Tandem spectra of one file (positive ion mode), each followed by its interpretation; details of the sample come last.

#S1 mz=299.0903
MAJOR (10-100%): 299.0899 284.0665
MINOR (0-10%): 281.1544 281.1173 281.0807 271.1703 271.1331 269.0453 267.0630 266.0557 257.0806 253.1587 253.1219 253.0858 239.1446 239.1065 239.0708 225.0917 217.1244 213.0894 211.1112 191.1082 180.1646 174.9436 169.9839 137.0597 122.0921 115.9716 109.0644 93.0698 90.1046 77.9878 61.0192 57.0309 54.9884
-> Likely formula C17H14O5 ([M+H]+, ion C17H15O5+). tR 6.8 min.
Assigned peaks: 93.0698 C7H9+ | 109.0644 C7H9O+ | 137.0597 C8H9O2+ | 211.1112 C15H15O+ loss of C2O4 | 213.0894 C14H13O2+ loss of C3H2O3 | 257.0806 C15H13O4+ loss of C2H2O | 266.0557 C16H10O4+• | 267.0630 C16H11O4+ loss of CH4O | 284.0665 C16H12O5+• | 299.0899 C17H15O5+ (precursor)

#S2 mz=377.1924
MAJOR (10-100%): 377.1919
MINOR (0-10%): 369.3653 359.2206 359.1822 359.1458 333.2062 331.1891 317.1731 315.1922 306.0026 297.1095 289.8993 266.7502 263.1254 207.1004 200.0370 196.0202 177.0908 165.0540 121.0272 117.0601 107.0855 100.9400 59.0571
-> Tentative composition C19H30NaO6+. tR 6.8 min.

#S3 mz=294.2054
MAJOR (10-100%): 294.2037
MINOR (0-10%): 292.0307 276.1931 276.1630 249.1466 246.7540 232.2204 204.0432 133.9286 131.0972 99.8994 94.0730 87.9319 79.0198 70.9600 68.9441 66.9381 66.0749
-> Ion formula C17H28NO3+; adduct and structure open. tR 6.9 min.

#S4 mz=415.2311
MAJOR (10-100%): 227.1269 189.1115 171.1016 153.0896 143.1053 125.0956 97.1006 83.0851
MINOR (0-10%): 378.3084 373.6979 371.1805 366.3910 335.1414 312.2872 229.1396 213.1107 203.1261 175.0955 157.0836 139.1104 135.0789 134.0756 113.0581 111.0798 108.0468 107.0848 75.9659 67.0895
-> Low-mass fragments fit 125.0956 C8H13O+, 111.0798 C7H11O+, 107.0848 C8H11+, 97.1006 C7H13+, 83.0851 C6H11+. No formula scored well. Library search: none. tR 7.0 min.

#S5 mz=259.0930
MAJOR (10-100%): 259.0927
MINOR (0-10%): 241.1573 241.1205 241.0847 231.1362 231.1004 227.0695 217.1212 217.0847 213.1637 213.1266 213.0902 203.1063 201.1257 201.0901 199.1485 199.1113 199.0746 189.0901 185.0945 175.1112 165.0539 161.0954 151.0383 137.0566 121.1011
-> Tentative composition C13H16NaO4+. tR 7.0 min.
Assigned peaks: 121.1011 C9H13+ | 137.0566 C6H10NaO2+ | 151.0383 C8H7O3+ | 161.0954 C11H13O+ loss of C2H3NaO3 | 165.0539 C9H9O3+ loss of C4H7NaO | 175.1112 C12H15O+ loss of CHNaO3 | 185.0945 C13H13O+ loss of H3NaO3 | 189.0901 C12H13O2+ loss of CH3NaO2 | 199.0746 C13H11O2+ loss of H5NaO2 | 201.0901 C13H13O2+ loss of H3NaO2 | 217.0847 C13H13O3+ loss of H3NaO | 259.0927 C13H16NaO4+ (precursor)

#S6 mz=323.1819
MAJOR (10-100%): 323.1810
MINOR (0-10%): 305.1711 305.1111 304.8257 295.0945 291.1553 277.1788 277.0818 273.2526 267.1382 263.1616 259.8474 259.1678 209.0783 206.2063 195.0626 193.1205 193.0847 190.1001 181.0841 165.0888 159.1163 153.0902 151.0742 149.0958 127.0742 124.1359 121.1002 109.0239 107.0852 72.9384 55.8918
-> Tentative composition C16H28NaO5+. tR 7.1 min.
Assigned peaks: 107.0852 C8H11+ | 121.1002 C9H13+ | 127.0742 C7H11O2+ | 149.0958 C10H13O+ | 151.0742 C9H11O2+ | 153.0902 C9H13O2+ | 159.1163 C12H15+ | 181.0841 C10H13O3+ | 193.1205 C12H17O2+ | 195.0626 C8H12NaO4+ | 209.0783 C9H14NaO4+ | 291.1553 C15H24NaO4+ loss of CH4O | 305.1711 C16H26NaO4+ loss of H2O | 323.1810 C16H28NaO5+ (precursor)

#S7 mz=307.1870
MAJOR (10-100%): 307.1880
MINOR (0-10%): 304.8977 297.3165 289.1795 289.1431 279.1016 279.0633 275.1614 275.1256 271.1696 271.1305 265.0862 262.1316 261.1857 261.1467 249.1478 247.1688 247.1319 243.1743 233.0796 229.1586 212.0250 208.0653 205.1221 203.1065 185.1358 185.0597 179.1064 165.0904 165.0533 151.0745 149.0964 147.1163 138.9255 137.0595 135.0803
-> Ion formula C16H28NaO4+; adduct and structure open. This ion alone may not settle the call. tR 7.1 min.

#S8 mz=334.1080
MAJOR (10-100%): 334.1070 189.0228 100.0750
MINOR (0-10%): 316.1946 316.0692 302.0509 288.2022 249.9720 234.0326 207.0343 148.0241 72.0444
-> Low-mass fragments fit 100.0750 C5H10NO+, 72.0444 C3H6NO+. No formula scored well. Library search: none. tR 7.1 min.

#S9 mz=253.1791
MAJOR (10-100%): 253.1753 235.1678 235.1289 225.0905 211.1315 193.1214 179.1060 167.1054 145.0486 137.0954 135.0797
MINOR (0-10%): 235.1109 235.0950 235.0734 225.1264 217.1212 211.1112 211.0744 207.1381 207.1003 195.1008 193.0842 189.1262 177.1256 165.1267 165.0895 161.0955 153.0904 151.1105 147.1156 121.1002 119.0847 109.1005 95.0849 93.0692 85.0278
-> Precursor loses H2O to 235.1678, C3H6 to 211.1315, C2H6O to 207.1381. Tentative formulas, best first: C15H25O3+, score 0.90. If C15H25O3+: assigned ions: 235.1678 C15H23O2+, 211.1315 C12H19O3+, 195.1008 C11H15O3+, 193.1214 C12H17O2+, 189.1262 C13H17O+, 179.1060 C11H15O2+, 177.1256 C12H17O+, 167.1054 C10H15O2+, 165.1267 C11H17O+, 165.0895 C10H13O2+, 153.0904 C9H13O2+, 151.1105 C10H15O+, 147.1156 C11H15+, 137.0954 C9H13O+, 135.0797 C9H11O+, 121.1002 C9H13+, 119.0847 C9H11+, 109.1005 C8H13+, 95.0849 C7H11+, 93.0692 C7H9+, 85.0278 C4H5O2+. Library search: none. tR 7.3 min.

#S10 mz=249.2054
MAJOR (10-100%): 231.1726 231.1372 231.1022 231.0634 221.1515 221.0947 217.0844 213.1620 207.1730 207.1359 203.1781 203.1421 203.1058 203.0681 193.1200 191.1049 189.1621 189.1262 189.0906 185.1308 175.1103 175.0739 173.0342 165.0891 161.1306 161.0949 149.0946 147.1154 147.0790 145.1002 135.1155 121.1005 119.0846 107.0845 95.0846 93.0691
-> Tentative composition C13H29O4+. The call may need more than this one scan. tR 7.3 min.

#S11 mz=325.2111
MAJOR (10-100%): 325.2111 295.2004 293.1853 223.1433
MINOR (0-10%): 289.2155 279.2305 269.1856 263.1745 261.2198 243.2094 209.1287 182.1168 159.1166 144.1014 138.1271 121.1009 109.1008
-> Likely formula C17H28N2O4 ([M+H]+, ion C17H29N2O4+). tR 7.4 min.
Assigned peaks: 138.1271 C9H16N+ | 144.1014 C7H14NO2+ | 159.1166 C12H15+ | 182.1168 C10H16NO2+ | 223.1433 C12H19N2O2+ | 263.1745 C15H23N2O2+ loss of C2H6O2 | 269.1856 C14H25N2O3+ loss of C3H4O | 293.1853 C16H25N2O3+ loss of CH4O | 295.2004 C16H27N2O3+ loss of CH2O | 325.2111 C17H29N2O4+ (precursor)

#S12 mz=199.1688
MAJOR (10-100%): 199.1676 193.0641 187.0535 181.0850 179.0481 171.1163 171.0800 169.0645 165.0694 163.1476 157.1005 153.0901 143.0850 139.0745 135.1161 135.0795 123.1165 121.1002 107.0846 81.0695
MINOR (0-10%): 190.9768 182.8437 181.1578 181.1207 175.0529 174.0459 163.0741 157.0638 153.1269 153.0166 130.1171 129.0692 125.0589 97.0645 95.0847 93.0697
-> Tentative composition C12H23O2+. This ion alone may not settle the call. tR 7.5 min.

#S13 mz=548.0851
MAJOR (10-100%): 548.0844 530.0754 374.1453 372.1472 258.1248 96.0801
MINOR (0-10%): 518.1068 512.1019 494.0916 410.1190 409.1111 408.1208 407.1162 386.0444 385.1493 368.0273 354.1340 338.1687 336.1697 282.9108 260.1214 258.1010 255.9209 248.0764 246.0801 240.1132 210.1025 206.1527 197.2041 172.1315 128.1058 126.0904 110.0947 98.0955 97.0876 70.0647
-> Low-mass fragments fit 126.0904 C7H12NO+, 98.0955 C6H12N+, 96.0801 C6H10N+, 70.0647 C4H8N+. No formula scored well. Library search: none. tR 7.5 min.

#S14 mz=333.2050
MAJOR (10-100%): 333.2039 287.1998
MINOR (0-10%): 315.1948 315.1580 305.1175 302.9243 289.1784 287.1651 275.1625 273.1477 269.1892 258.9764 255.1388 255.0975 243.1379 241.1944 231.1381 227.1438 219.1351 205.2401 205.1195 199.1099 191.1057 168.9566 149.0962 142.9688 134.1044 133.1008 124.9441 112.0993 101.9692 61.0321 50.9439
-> Likely formula C20H28O4 ([M+H]+, ion C20H29O4+). tR 7.6 min.
Assigned peaks: 133.1008 C10H13+ | 149.0962 C10H13O+ | 191.1057 C12H15O2+ | 199.1099 C14H15O+ | 241.1944 C18H25+ loss of C2H4O4 | 269.1892 C19H25O+ loss of CH2O2 + H2O | 273.1477 C17H21O3+ loss of C3H8O | 275.1625 C17H23O3+ loss of C3H6O | 287.1998 C19H27O2+ loss of CH2O2 | 289.1784 C18H25O3+ loss of C2H4O | 315.1948 C20H27O3+ loss of H2O | 333.2039 C20H29O4+ (precursor)
Ranked candidates for C20H28O4 [M+H]+: Marrubiin, CC1CC2OC(=O)C3(C)CCCC(C)(C23)C1(O)CCc1ccoc1: 0.35 | not listed: 0.65

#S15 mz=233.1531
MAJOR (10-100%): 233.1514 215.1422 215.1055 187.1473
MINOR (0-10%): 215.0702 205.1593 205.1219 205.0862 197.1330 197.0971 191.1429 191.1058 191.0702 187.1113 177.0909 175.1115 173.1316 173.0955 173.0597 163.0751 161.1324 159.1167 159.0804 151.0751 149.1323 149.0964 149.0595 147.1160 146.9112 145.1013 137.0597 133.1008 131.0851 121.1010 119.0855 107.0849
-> Ion formula C15H21O2+; adduct and structure open. tR 7.6 min.
Assigned peaks: 107.0849 C8H11+ | 119.0855 C9H11+ | 121.1010 C9H13+ | 131.0851 C10H11+ | 133.1008 C10H13+ | 137.0597 C8H9O2+ loss of C7H12 | 145.1013 C11H13+ loss of C4H8O2 | 147.1160 C11H15+ loss of C4H6O2 | 149.0595 C9H9O2+ loss of C6H12 | 149.1323 C11H17+ loss of C4H4O2 | 151.0751 C9H11O2+ loss of C6H10 | 159.0804 C11H11O+ loss of C4H10O | 159.1167 C12H15+ loss of C3H6O2 | 161.1324 C12H17+ loss of C3H4O2 | 163.0751 C10H11O2+ loss of C5H10 | 173.0955 C12H13O+ loss of C3H8O | 173.1316 C13H17+ loss of C2H4O2 | 175.1115 C12H15O+ loss of C3H6O | 177.0909 C11H13O2+ loss of C4H8 | 187.1113 C13H15O+ loss of C2H6O | 187.1473 C14H19+ loss of CH2O2 | 191.1058 C12H15O2+ loss of C3H6 | 191.1429 C13H19O+ loss of C2H2O | 205.1219 C13H17O2+ loss of C2H4 | 215.1422 C15H19O+ loss of H2O | 233.1514 C15H21O2+ (precursor)

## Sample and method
Source given for the study: environmental samples
Instrument: LTQ Orbitrap Elite
Material: sea spray aerosol on filter
Project: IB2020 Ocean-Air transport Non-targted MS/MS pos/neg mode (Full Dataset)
